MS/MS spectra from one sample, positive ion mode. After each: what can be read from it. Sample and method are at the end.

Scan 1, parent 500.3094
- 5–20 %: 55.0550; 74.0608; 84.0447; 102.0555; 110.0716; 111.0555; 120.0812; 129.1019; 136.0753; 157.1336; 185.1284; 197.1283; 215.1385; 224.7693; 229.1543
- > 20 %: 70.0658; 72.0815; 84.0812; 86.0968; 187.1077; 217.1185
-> Tentative composition C23H42N5O7+. Eluted at 2.4 min.
Fragment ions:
  m/z 55.0550 C4H7+
  m/z 70.0658 C4H8N+
  m/z 72.0815 C4H10N+
  m/z 74.0608 C3H8NO+
  m/z 84.0447 C4H6NO+
  m/z 84.0812 C5H10N+
  m/z 86.0968 C5H12N+
  m/z 102.0555 C4H8NO2+
  m/z 110.0716 C5H8N3+
  m/z 111.0555 C5H7N2O+
  m/z 120.0812 C8H10N+
  m/z 129.1019 C6H13N2O+
  m/z 136.0753 C8H10NO+
  m/z 157.1336 C8H17N2O+
  m/z 185.1284 C9H17N2O2+
  m/z 187.1077 C8H15N2O3+
  m/z 197.1283 C10H17N2O2+
  m/z 215.1385 C10H19N2O3+
  m/z 217.1185 C9H17N2O4+
  m/z 229.1543 C11H21N2O3+

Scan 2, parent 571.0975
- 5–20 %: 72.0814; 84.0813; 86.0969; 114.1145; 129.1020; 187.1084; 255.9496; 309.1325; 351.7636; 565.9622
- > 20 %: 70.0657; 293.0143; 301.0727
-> Fragments with one fitting formula: 86.0969 C5H12N+, 84.0813 C5H10N+, 72.0814 C4H10N+, 70.0657 C4H8N+. Commonly read as 70.0657 (proline immonium), though other structures fit. Eluted at 2.3 min.

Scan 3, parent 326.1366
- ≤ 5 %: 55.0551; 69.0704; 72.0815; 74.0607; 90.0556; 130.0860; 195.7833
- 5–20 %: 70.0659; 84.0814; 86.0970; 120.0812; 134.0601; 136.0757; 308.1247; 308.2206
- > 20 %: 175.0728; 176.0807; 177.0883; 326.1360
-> Likely CN(Cc1cnc2nc(N)nc(N)c2n1)c1ccc(C(=O)O)cc1 (C15H15N7O2, [M+H]+). Class: Pteridines and derivatives. Eluted at 2.4 min.
Fragment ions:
  m/z 69.0704 C5H9+
  m/z 70.0659 C4H8N+
  m/z 84.0814 C5H10N+
  m/z 120.0812 C8H10N+
  m/z 134.0601 C8H8NO+
  m/z 136.0757 C8H10NO+
  m/z 175.0728 C7H7N6+ (piece *Cc1cnc2nc(N)nc(N)c2n1)
  m/z 176.0807 C7H8N6+•
  m/z 177.0883 C7H9N6+ (piece *Cc1cnc2nc(N)nc(N)c2n1)
  m/z 308.1247 C15H14N7O+ loss of H2O
  m/z 326.1360 C15H16N7O2+ precursor
Chance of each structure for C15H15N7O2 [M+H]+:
  CN(Cc1cnc2nc(N)nc(N)c2n1)c1ccc(C(=O)O)cc1, p=0.73
  none of these, p=0.27

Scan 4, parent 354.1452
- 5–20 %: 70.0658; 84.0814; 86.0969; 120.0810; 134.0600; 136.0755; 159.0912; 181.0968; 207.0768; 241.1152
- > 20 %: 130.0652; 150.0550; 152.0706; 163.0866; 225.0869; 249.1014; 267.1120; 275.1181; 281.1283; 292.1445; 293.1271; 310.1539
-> Likely formula C19H19N3O4 ([M+H]+, ion C19H20N3O4+). Eluted at 2.4 min.
Fragment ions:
  m/z 70.0658 C4H8N+
  m/z 84.0814 C5H10N+
  m/z 86.0969 C5H12N+
  m/z 120.0810 C8H10N+
  m/z 130.0652 C9H8N+
  m/z 134.0600 C8H8NO+
  m/z 136.0755 C8H10NO+
  m/z 150.0550 C8H8NO2+
  m/z 152.0706 C8H10NO2+
  m/z 159.0912 C10H11N2+
  m/z 163.0866 C9H11N2O+
  m/z 181.0968 C9H13N2O2+
  m/z 207.0768 C10H11N2O3+
  m/z 225.0869 C10H13N2O4+
  m/z 275.1181 C18H15N2O+ loss of CH5NO3
  m/z 281.1283 C17H17N2O2+ loss of C2H3NO2
  m/z 292.1445 C18H18N3O+ loss of CH2O3
Chance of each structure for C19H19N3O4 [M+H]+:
  Cc1ncc(CO)c(C2NC(C(=O)O)Cc3c2[nH]c2ccccc32)c1O, p=0.46
  Cc1ncc(CO)c(C=NC(Cc2c[nH]c3ccccc23)C(=O)O)c1O, p=0.09
  O=C(O)C1=CC(=CC=NC(Cc2c[nH]c3ccccc23)C(=O)O)CCN1, p=0.03
  none of these, p=0.42

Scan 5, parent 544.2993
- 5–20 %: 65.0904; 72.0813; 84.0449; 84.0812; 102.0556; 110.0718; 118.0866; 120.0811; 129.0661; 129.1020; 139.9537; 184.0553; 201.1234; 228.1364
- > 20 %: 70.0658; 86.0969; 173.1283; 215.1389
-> Tentative composition C24H42N5O9+. A better scan would help confirm this. Eluted at 2.4 min.
Fragment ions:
  m/z 70.0658 C4H8N+
  m/z 72.0813 C4H10N+
  m/z 84.0449 C4H6NO+
  m/z 84.0812 C5H10N+
  m/z 86.0969 C5H12N+
  m/z 102.0556 C4H8NO2+
  m/z 110.0718 C5H8N3+
  m/z 118.0866 C5H12NO2+
  m/z 120.0811 C8H10N+
  m/z 129.0661 C5H9N2O2+
  m/z 129.1020 C6H13N2O+
  m/z 173.1283 C8H17N2O2+
  m/z 201.1234 C9H17N2O3+
  m/z 215.1389 C10H19N2O3+

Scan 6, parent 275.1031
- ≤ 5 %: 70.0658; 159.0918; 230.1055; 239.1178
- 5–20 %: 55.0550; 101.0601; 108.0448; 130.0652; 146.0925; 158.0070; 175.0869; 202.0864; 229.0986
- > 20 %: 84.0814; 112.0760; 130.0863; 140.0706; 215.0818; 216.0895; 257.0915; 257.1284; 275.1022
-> Likely formula C14H14N2O4 ([M+H]+, ion C14H15N2O4+). Eluted at 2.4 min.
Fragment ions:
  m/z 55.0550 C4H7+
  m/z 70.0658 C4H8N+
  m/z 84.0814 C5H10N+
  m/z 101.0601 C5H9O2+
  m/z 108.0448 C6H6NO+
  m/z 112.0760 C6H10NO+
  m/z 130.0652 C9H8N+
  m/z 140.0706 C7H10NO2+
  m/z 159.0918 C10H11N2+
  m/z 175.0869 C10H11N2O+
  m/z 202.0864 C12H12NO2+ loss of C2H3NO2
  m/z 215.0818 C12H11N2O2+ loss of C2H4O2
  m/z 216.0895 C12H12N2O2+•
  m/z 257.0915 C14H13N2O3+ loss of H2O
  m/z 275.1022 C14H15N2O4+ precursor

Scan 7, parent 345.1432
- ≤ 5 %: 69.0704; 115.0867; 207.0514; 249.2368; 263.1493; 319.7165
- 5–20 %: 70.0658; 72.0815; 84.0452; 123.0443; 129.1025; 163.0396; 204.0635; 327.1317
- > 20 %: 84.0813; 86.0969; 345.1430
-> Tentative composition C18H21N2O5+. This spectrum alone may not be enough to confirm it. Eluted at 2.4 min.
Fragment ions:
  m/z 69.0704 C5H9+
  m/z 70.0658 C4H8N+
  m/z 72.0815 C4H10N+
  m/z 84.0452 C4H6NO+
  m/z 84.0813 C5H10N+
  m/z 86.0969 C5H12N+
  m/z 115.0867 C5H11N2O+
  m/z 123.0443 C7H7O2+
  m/z 129.1025 C6H13N2O+
  m/z 163.0396 C9H7O3+
  m/z 345.1430 C18H21N2O5+ precursor
Chance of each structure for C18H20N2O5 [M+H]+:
  Tyr-Tyr, NC(Cc1ccc(O)cc1)C(=O)NC(Cc1ccc(O)cc1)C(=O)O, p=0.46
  none of these, p=0.54

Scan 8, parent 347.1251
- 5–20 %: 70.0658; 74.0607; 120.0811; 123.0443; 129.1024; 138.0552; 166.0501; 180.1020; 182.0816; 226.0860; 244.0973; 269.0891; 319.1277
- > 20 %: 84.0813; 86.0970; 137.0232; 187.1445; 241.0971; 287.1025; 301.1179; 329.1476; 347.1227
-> Tentative composition C17H19N2O6+. A better scan would help confirm this. Eluted at 2.4 min.
Fragment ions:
  m/z 70.0658 C4H8N+
  m/z 74.0607 C3H8NO+
  m/z 84.0813 C5H10N+
  m/z 86.0970 C5H12N+
  m/z 120.0811 C8H10N+
  m/z 123.0443 C7H7O2+
  m/z 129.1024 C6H13N2O+
  m/z 137.0232 C7H5O3+
  m/z 138.0552 C7H8NO2+
  m/z 166.0501 C8H8NO3+
  m/z 180.1020 C10H14NO2+
  m/z 182.0816 C9H12NO3+
  m/z 226.0860 C14H12NO2+
  m/z 241.0971 C14H13N2O2+
  m/z 244.0973 C14H14NO3+
  m/z 269.0891 C12H15NO6+•
  m/z 287.1025 C15H15N2O4+ loss of C2H4O2
  m/z 301.1179 C16H17N2O4+ loss of CH2O2
  m/z 347.1227 C17H19N2O6+ precursor

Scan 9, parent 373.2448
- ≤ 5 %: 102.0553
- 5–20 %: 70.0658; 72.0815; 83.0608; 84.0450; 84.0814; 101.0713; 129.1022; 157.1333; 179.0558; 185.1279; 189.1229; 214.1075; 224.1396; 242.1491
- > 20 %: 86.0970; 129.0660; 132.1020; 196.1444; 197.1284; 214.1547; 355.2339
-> Tentatively Gln-Leu-Ile, CCC(C)C(NC(=O)C(CC(C)C)NC(=O)C(N)CCC(N)=O)C(=O)O or a related isomer (C17H32N4O5, [M+H]+). Eluted at 2.4 min.
Fragment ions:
  m/z 70.0658 C4H8N+
  m/z 72.0815 C4H10N+
  m/z 83.0608 C4H7N2+
  m/z 84.0450 C4H6NO+
  m/z 84.0814 C5H10N+
  m/z 86.0970 C5H12N+
  m/z 101.0713 C4H9N2O+
  m/z 102.0553 C4H8NO2+
  m/z 129.0660 C5H9N2O2+
  m/z 129.1022 C6H13N2O+
  m/z 132.1020 C6H14NO2+
  m/z 157.1333 C8H17N2O+
  m/z 179.0558 C7H7N4O2+
  m/z 185.1279 C9H17N2O2+
  m/z 189.1229 C8H17N2O3+
  m/z 196.1444 C10H18N3O+
  m/z 197.1284 C10H17N2O2+
  m/z 214.1075 C10H16NO4+
  m/z 214.1547 C10H20N3O2+
  m/z 224.1396 C11H18N3O2+
  m/z 355.2339 C17H31N4O4+ loss of H2O
Chance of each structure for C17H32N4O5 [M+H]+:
  Gln-Ile-Leu, CCC(C)C(NC(=O)C(N)CCC(N)=O)C(=O)NC(CC(C)C)C(=O)O, p=0.08
  Gln-Leu-Ile, CCC(C)C(NC(=O)C(CC(C)C)NC(=O)C(N)CCC(N)=O)C(=O)O, p=0.05
  Gln-Leu-Leu, CC(C)CC(NC(=O)C(CC(C)C)NC(=O)C(N)CCC(N)=O)C(=O)O, p=0.05
  none of these, p=0.82

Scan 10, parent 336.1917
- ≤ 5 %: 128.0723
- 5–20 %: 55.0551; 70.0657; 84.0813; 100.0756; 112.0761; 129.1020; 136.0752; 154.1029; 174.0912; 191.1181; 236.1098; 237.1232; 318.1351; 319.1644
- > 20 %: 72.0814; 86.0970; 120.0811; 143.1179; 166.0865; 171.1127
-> Tentatively Ala-Val-Phe, CC(N)C(=O)NC(C(=O)NC(Cc1ccccc1)C(=O)O)C(C)C or a related isomer (C17H25N3O4, [M+H]+). Class: Polypeptides. Eluted at 2.4 min.
Fragment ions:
  m/z 55.0551 C4H7+
  m/z 70.0657 C4H8N+
  m/z 72.0814 C4H10N+
  m/z 84.0813 C5H10N+
  m/z 86.0970 C5H12N+
  m/z 100.0756 C5H10NO+
  m/z 112.0761 C6H10NO+
  m/z 120.0811 C8H10N+
  m/z 129.1020 C6H13N2O+
  m/z 136.0752 C8H10NO+
  m/z 143.1179 C7H15N2O+
  m/z 166.0865 C9H12NO2+
  m/z 171.1127 C8H15N2O2+
  m/z 174.0912 C11H12NO+
  m/z 191.1181 C11H15N2O+
  m/z 237.1232 C12H17N2O3+ loss of C5H9NO
  m/z 319.1644 C17H23N2O4+ loss of NH3
Chance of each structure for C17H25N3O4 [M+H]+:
  Ala-Val-Phe, CC(N)C(=O)NC(C(=O)NC(Cc1ccccc1)C(=O)O)C(C)C, p=0.25
  Val-Ala-Phe, CC(NC(=O)C(N)C(C)C)C(=O)NC(Cc1ccccc1)C(=O)O, p=0.07
  none of these, p=0.68

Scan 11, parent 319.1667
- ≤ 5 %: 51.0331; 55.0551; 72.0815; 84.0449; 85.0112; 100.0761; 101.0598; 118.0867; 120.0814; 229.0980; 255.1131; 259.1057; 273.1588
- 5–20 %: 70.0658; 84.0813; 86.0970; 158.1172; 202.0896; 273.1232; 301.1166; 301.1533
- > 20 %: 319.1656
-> Tentative composition C17H23N2O4+. Eluted at 2.4 min.
Fragment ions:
  m/z 55.0551 C4H7+
  m/z 70.0658 C4H8N+
  m/z 72.0815 C4H10N+
  m/z 84.0449 C4H6NO+
  m/z 84.0813 C5H10N+
  m/z 86.0970 C5H12N+
  m/z 100.0761 C5H10NO+
  m/z 101.0598 C5H9O2+
  m/z 118.0867 C5H12NO2+
  m/z 120.0814 C8H10N+
  m/z 158.1172 C8H16NO2+
  m/z 229.0980 C13H13N2O2+ loss of C4H10O2
  m/z 255.1131 C15H15N2O2+ loss of C2H8O2
  m/z 273.1232 C15H17N2O3+ loss of C2H6O
  m/z 319.1656 C17H23N2O4+ precursor

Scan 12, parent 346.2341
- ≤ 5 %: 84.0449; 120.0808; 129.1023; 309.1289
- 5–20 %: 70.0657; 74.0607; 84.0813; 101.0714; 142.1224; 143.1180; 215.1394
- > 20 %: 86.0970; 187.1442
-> Tentatively Thr-Leu-Ile, CCC(C)C(NC(=O)C(CC(C)C)NC(=O)C(N)C(C)O)C(=O)O or a related isomer (C16H31N3O5, [M+H]+). Class: Polypeptides. Eluted at 2.4 min.
Fragment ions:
  m/z 70.0657 C4H8N+
  m/z 74.0607 C3H8NO+
  m/z 84.0813 C5H10N+
  m/z 86.0970 C5H12N+
  m/z 101.0714 C4H9N2O+
  m/z 142.1224 C8H16NO+
  m/z 143.1180 C7H15N2O+
  m/z 187.1442 C9H19N2O2+
  m/z 215.1394 C10H19N2O3+
Chance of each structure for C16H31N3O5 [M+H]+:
  Thr-Ile-Ile, CCC(C)C(NC(=O)C(NC(=O)C(N)C(C)O)C(C)CC)C(=O)O, p=0.13
  Thr-Ile-Leu, CCC(C)C(NC(=O)C(N)C(C)O)C(=O)NC(CC(C)C)C(=O)O, p=0.07
  Thr-Leu-Ile, CCC(C)C(NC(=O)C(CC(C)C)NC(=O)C(N)C(C)O)C(=O)O, p=0.05
  none of these, p=0.75

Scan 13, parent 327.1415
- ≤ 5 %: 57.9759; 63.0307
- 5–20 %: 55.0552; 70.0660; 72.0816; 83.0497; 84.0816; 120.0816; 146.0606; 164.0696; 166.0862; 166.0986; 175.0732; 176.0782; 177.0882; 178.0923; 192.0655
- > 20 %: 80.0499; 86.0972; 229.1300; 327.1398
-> Fragments with one fitting formula: 86.0972 C5H12N+, 84.0816 C5H10N+, 83.0497 C5H7O+, 80.0499 C5H6N+. Commonly read as 86.0972 (leucine or isoleucine immonium), 84.0816 (lysine or pipecolate immonium), though other structures fit. Eluted at 2.4 min.

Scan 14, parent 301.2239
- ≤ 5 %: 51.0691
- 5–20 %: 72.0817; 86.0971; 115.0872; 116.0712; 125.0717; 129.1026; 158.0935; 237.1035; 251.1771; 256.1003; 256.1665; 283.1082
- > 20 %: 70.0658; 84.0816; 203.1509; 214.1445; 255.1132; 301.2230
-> Neutral losses: C2H7N to 256.1665. Fragments with one fitting formula: 129.1026 C6H13N2O+, 125.0717 C6H9N2O+, 116.0712 C5H10NO2+, 115.0872 C5H11N2O+, 86.0971 C5H12N+, 84.0816 C5H10N+, 70.0658 C4H8N+. Commonly read as 86.0971 (leucine or isoleucine immonium), 84.0816 (lysine or pipecolate immonium), 70.0658 (proline immonium), though other structures fit. Candidate ion formulas, none certain: C14H29N4O3+ (64% of fragment height). Eluted at 2.4 min.

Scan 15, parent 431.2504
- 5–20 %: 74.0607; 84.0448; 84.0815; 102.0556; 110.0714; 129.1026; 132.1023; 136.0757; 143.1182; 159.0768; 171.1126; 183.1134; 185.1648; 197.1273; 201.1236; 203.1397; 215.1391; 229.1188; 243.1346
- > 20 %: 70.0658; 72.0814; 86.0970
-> Tentatively CCC(C)C(N)C(=O)NC(C)C(=O)NC(C(=O)NC(CCC(=O)O)C(=O)O)C(C)C or a related isomer (C19H34N4O7, [M+H]+). Eluted at 2.4 min.
Fragment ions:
  m/z 70.0658 C4H8N+
  m/z 72.0814 C4H10N+
  m/z 74.0607 C3H8NO+
  m/z 84.0448 C4H6NO+
  m/z 84.0815 C5H10N+
  m/z 86.0970 C5H12N+
  m/z 102.0556 C4H8NO2+
  m/z 110.0714 C5H8N3+
  m/z 129.1026 C6H13N2O+
  m/z 132.1023 C6H14NO2+
  m/z 136.0757 C8H10NO+
  m/z 143.1182 C7H15N2O+
  m/z 159.0768 C6H11N2O3+
  m/z 171.1126 C8H15N2O2+
  m/z 183.1134 C9H15N2O2+
  m/z 185.1648 C10H21N2O+
  m/z 201.1236 C9H17N2O3+
  m/z 203.1397 C9H19N2O3+
  m/z 215.1391 C10H19N2O3+
  m/z 229.1188 C10H17N2O4+
  m/z 243.1346 C11H19N2O4+

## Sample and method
Organism or sample type: Homo sapiens
Mass spectrometer: Q Exactive
Study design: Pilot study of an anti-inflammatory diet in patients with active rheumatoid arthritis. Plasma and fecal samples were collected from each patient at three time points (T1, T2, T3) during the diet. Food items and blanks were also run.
Sample: method: C18 reverse phase, ESI positive, Q Exactive; clinical group: rheumatoid arthritis; extract: methanol-water (1:1); time: visit T1; material: feces; treatment: anti-inflammatory diet
Study: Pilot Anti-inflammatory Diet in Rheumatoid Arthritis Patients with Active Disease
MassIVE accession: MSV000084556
